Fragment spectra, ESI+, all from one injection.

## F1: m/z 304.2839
88.0757:12[C4H10NO+] 118.0859:6[C5H12NO2+] 122.0810:8[C4H12NO3+] 126.8603:1 199.1114:3 256.2367:2 256.2628:42[C16H34NO+] 257.1531:2 262.1758:1 304.2835:100[C17H38NO3+ (precursor)]
Interpretation: Tentatively N,N-bis(2-hydroxyethyl)tridecan-1-amine oxide, CCCCCCCCCCCCC[N+]([O-])(CCO)CCO or a related isomer (C17H37NO3, [M+H]+). Likely class: Organonitrogen compounds. It comes off at 285 s.
Chance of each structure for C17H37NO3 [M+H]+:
- 0.64 N,N-bis(2-hydroxyethyl)tridecan-1-amine oxide, CCCCCCCCCCCCC[N+]([O-])(CCO)CCO
- 0.36 something else

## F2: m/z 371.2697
121.1010:1 131.0602:50[C8H7N2+] 163.0863:1 220.2750:1 268.2639:2 278.1903:1 295.2154:2 322.2153:2[C22H28NO+] 339.2428:21[C22H31N2O+] 371.2689:100[C23H35N2O2+ (precursor)]
Interpretation: Best ion formula, uncertain: C23H35N2O2+. It comes off at 293 s.

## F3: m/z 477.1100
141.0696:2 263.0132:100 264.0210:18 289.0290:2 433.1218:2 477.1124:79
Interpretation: Ranked ion formulas (unconfirmed): C16H21N4O13+ 0.11. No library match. It comes off at 297 s.

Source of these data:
Organism: Pseudomonas
MS platform: Q Exactive
This injection: fraction: 19
Data set: Fractions Pseudomonas
